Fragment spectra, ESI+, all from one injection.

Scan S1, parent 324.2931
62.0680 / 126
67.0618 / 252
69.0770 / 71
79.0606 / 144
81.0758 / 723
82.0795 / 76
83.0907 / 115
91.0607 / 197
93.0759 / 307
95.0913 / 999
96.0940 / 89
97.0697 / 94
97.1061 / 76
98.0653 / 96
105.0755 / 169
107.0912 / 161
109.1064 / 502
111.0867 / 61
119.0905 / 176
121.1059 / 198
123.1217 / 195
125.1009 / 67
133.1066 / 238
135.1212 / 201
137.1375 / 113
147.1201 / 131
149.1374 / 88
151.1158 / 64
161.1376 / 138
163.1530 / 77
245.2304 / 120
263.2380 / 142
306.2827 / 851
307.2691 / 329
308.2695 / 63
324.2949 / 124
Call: Tentative composition C20H38NO2+. A better scan would help confirm this. Some main peaks are unassigned, so the spectrum may be mixed. Retention time: 7.2 min.

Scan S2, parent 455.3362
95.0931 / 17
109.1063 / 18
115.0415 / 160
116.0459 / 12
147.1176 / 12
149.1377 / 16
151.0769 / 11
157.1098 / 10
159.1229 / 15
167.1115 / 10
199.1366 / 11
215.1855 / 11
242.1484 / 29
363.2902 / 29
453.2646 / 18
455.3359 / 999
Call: Tentative composition C24H48NaO6+. A better scan would help confirm this. Retention time: 7.3 min.

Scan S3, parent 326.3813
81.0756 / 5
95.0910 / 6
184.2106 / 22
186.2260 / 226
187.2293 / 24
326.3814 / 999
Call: Ion formula C22H48N+; adduct and structure open. A better scan would help confirm this. Retention time: 7.3 min.

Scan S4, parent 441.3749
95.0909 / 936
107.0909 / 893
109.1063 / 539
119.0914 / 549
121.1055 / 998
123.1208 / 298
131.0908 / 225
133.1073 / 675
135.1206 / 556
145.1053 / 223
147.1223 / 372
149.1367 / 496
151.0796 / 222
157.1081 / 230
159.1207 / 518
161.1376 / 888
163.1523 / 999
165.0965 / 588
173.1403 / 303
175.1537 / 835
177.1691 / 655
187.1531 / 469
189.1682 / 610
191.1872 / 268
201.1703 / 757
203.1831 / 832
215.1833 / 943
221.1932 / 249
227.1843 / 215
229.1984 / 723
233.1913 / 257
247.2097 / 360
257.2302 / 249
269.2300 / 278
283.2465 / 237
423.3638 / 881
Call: Ion formula C30H49O2+; adduct and structure open. A better scan would help confirm this. Some main peaks are unassigned, so the spectrum may be mixed. Retention time: 7.6 min.

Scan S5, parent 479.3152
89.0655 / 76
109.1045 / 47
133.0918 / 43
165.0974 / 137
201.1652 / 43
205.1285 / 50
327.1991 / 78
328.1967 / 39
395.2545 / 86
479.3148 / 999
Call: C29H44NaO4+; most likely C29H44O4 as [M+Na]+. No structure assigned. Retention time: 7.6 min.

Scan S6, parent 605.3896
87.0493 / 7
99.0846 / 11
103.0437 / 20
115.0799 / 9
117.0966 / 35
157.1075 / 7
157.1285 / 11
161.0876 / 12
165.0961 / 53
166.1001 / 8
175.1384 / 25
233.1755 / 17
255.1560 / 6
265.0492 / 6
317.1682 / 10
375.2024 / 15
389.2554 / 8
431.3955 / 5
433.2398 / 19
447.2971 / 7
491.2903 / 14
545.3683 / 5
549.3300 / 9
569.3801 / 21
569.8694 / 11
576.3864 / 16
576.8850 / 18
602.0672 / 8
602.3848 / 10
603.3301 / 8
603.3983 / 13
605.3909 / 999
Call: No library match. No formula scored well. Mass differences fit C4H8 to 549.3300, C2H4O2 to 545.3683. Retention time: 7.8 min.

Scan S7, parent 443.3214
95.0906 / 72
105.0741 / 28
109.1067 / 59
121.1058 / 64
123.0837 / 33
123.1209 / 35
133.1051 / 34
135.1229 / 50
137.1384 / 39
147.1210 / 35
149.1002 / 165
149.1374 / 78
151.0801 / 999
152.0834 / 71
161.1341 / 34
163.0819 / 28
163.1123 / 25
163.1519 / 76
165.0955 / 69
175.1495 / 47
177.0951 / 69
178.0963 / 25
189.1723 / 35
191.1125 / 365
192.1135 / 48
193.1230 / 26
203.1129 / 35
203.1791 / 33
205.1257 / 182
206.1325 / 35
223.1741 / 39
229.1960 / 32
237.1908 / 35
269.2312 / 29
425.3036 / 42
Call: Tentative composition C28H43O4+. A better scan would help confirm this. Some main peaks are unassigned, so the spectrum may be mixed. Retention time: 7.8 min.

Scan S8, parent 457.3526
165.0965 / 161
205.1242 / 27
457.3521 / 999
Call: Tentative composition C26H49O6+. A better scan would help confirm this. Retention time: 8.0 min.

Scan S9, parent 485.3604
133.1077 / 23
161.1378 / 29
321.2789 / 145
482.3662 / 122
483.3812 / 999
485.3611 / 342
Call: Tentative composition C29H50NaO4+. This ion alone may not settle the call. Some main peaks are unassigned, so the spectrum may be mixed. Retention time: 8.1 min.

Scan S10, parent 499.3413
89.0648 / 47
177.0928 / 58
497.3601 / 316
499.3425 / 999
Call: Tentative composition C29H48NaO5+. A better scan would help confirm this. Retention time: 8.1 min.

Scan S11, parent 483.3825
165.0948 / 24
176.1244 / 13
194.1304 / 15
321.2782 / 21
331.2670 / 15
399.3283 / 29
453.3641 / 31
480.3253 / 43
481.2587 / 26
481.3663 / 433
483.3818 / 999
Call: Tentative composition C30H52NaO3+. A better scan would help confirm this. Retention time: 8.1 min.

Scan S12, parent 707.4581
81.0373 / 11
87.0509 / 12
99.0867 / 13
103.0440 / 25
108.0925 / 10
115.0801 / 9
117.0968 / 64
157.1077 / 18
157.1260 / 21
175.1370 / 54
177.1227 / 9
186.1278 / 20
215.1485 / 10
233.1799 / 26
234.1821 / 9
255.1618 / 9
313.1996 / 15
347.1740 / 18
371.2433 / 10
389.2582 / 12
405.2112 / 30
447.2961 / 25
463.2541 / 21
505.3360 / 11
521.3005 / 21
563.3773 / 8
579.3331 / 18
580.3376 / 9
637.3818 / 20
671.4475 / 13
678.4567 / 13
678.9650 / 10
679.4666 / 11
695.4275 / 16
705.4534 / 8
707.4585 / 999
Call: Tentative composition C34H68NaO13+. A better scan would help confirm this. Retention time: 8.1 min.

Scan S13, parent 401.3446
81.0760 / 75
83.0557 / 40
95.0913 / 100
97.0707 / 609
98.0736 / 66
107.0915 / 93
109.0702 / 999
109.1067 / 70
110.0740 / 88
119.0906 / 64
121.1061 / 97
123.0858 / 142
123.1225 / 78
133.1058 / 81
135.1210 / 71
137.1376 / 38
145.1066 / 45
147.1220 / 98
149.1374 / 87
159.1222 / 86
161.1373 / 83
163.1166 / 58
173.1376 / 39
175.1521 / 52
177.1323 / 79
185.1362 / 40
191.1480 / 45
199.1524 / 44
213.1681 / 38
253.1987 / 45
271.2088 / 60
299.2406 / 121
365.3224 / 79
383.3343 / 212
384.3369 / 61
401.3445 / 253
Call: C27H45O2+; most likely C27H44O2 as [M+H]+. No structure assigned. Some main peaks are unassigned, so the spectrum may be mixed. Retention time: 8.2 min.

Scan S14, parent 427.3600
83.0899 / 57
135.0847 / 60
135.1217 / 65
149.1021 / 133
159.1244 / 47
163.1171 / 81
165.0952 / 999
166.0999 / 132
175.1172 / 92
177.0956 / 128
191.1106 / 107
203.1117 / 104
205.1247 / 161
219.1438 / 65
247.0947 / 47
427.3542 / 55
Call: Tentative composition C29H47O2+. A better scan would help confirm this. Some main peaks are unassigned, so the spectrum may be mixed. Retention time: 8.3 min.

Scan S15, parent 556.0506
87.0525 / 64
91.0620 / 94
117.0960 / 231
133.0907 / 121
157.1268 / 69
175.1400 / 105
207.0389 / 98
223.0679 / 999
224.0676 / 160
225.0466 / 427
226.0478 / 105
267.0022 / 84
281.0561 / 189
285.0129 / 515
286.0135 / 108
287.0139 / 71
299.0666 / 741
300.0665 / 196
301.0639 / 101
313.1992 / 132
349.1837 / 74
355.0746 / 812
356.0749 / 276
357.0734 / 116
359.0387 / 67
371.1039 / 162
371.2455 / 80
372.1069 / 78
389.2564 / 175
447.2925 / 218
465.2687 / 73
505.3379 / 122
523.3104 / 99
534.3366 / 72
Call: Likely siloxane background ion. Confidence 0.95. Retention time: 8.5 min.

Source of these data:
Organism: Mus musculus
Mass spectrometer: impact
Study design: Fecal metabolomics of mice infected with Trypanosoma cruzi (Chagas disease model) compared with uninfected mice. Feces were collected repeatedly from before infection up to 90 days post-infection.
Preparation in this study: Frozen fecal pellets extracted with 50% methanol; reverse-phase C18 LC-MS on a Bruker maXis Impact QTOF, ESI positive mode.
Latitude and longitude as deposited: 32.84 N, 117.26 W
Time: day 28 post-infection
Treatment: uninfected control
Infection phase: post
Health: healthy
Material: feces
Extract: 50% methanol
Method: LC-MS C18 positive ESI, maXis Impact
